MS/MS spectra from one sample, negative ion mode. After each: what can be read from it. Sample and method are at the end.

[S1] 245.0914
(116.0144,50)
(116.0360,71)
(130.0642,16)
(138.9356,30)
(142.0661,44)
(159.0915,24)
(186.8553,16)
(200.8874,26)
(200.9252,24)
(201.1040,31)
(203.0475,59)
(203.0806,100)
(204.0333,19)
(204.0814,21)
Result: Composition C13H13N2O3-; not identified further. This scan alone may not settle the call. Retention time: 1222 s. Energy setting: 17.

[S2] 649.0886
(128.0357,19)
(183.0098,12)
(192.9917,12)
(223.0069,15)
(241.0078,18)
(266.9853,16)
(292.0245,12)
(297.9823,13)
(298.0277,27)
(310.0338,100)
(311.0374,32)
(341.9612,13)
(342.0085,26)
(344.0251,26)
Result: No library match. No formula scored well. Retention time: 1359 s. Energy setting: 49.

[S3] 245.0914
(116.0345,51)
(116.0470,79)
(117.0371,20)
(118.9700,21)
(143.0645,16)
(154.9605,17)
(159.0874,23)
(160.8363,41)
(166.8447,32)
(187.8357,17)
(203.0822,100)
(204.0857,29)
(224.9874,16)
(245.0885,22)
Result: Composition C13H13N2O3-; not identified further. Much of the strong signal is not assigned to this ion. Retention time: 1306 s. Energy setting: 17.

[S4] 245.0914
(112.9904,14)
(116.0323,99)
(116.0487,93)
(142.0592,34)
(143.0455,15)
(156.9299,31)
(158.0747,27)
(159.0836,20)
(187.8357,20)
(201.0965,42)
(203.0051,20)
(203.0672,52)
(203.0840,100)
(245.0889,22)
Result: Composition C13H13N2O3-; not identified further. Much of the strong signal is not assigned to this ion. Retention time: 1209 s. Energy setting: 17.

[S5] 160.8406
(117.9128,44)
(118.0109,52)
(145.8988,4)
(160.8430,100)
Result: Likely inorganic or metal-containing ion. This scan alone may not settle the call. Retention time: 1257 s. Energy setting: 10.4.

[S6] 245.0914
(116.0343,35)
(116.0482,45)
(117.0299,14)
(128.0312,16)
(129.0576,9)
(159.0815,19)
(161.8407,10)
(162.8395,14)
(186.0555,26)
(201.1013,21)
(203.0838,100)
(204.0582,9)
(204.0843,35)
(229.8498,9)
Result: Composition C13H13N2O3-; not identified further. Retention time: 1257 s. Energy setting: 17.

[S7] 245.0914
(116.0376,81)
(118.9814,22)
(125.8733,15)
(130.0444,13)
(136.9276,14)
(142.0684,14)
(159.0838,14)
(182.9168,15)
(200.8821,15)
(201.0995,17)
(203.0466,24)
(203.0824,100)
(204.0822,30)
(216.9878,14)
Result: Composition C13H13N2O3-; not identified further. Retention time: 1270 s. Energy setting: 17.

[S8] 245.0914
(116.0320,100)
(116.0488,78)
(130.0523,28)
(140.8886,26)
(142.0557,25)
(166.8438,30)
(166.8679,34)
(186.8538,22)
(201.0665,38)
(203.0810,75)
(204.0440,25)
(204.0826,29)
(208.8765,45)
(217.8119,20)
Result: Tentative composition C13H13N2O3-. Much of the strong signal is not assigned to this ion. Retention time: 1334 s. Energy setting: 17.

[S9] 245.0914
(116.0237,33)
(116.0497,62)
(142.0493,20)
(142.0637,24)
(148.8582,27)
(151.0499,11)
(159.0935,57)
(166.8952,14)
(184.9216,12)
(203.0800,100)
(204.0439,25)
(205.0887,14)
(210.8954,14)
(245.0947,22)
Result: Composition C13H13N2O3-; not identified further. Retention time: 1162 s. Energy setting: 17.

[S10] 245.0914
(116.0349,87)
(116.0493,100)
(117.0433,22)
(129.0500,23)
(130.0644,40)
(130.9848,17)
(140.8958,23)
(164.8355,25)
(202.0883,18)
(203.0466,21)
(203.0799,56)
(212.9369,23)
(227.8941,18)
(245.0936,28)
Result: Composition C13H13N2O3-; not identified further. Retention time: 1246 s. Energy setting: 17.

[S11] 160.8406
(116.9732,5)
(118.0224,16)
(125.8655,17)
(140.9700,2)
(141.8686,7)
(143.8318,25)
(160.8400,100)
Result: Likely inorganic or metal-containing ion. This scan alone may not settle the call. Retention time: 1269 s. Energy setting: 10.4.

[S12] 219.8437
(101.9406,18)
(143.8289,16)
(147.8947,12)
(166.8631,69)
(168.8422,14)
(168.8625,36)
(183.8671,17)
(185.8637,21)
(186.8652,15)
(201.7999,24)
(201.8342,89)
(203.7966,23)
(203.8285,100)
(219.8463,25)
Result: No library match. No formula scored well. Losses from the precursor: H2O to 201.8342, HCl to 183.8671. Retention time: 1347 s. Energy setting: 15.

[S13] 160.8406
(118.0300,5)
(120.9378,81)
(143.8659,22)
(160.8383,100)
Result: Likely inorganic or metal-containing ion. This scan alone may not settle the call. Retention time: 1234 s. Energy setting: 10.4.

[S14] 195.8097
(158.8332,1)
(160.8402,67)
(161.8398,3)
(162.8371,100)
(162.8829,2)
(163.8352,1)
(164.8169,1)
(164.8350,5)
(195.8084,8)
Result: Likely inorganic or metal-containing ion. Retention time: 1358 s. Energy setting: 13.2.

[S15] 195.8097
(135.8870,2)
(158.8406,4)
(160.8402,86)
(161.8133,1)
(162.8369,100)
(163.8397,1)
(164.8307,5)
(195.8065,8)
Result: Likely inorganic or metal-containing ion. Retention time: 1289 s. Energy setting: 13.2.

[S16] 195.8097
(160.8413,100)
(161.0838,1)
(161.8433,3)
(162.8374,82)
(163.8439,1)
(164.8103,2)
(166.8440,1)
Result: Likely inorganic or metal-containing ion. Retention time: 1312 s. Energy setting: 13.2.

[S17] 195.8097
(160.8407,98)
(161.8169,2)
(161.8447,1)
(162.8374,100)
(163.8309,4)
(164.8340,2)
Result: Likely inorganic or metal-containing ion. Retention time: 1254 s. Energy setting: 13.2.

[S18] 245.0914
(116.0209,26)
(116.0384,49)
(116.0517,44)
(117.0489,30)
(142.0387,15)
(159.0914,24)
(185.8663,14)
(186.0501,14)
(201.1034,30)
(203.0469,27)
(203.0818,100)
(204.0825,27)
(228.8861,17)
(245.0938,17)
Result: Composition C13H13N2O3-; not identified further. Retention time: 1185 s. Energy setting: 17.

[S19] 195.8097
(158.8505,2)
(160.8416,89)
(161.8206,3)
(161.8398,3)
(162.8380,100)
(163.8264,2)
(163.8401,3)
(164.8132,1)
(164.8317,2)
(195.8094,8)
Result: Likely inorganic or metal-containing ion. Retention time: 1194 s. Energy setting: 13.2.

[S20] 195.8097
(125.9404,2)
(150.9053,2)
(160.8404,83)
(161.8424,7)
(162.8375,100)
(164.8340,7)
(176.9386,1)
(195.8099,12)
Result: Likely inorganic or metal-containing ion. Retention time: 1231 s. Energy setting: 13.2.

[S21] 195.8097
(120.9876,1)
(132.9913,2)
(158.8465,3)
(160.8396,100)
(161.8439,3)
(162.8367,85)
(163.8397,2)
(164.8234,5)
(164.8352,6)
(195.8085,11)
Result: Likely inorganic or metal-containing ion. Retention time: 1336 s. Energy setting: 13.2.

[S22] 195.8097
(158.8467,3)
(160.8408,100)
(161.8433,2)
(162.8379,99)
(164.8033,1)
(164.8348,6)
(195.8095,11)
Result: Likely inorganic or metal-containing ion. Retention time: 1182 s. Energy setting: 13.2.

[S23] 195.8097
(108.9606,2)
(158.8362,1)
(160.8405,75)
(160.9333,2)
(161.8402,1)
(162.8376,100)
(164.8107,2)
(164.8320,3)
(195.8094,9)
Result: Likely inorganic or metal-containing ion. Retention time: 1324 s. Energy setting: 13.2.

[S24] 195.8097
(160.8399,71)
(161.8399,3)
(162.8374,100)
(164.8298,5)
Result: Likely inorganic or metal-containing ion. Retention time: 1265 s. Energy setting: 13.2.

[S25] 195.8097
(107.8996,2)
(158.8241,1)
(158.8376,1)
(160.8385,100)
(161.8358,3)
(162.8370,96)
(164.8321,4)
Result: Likely inorganic or metal-containing ion. Retention time: 1218 s. Energy setting: 13.2.

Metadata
Organism: Homo sapiens
Instrument: Agilent 6550 QTOF
Method: HILIC negative mode
Material: follicular fluid
Sample: fertility status: Control; sample source: Follicular fluid
Dataset: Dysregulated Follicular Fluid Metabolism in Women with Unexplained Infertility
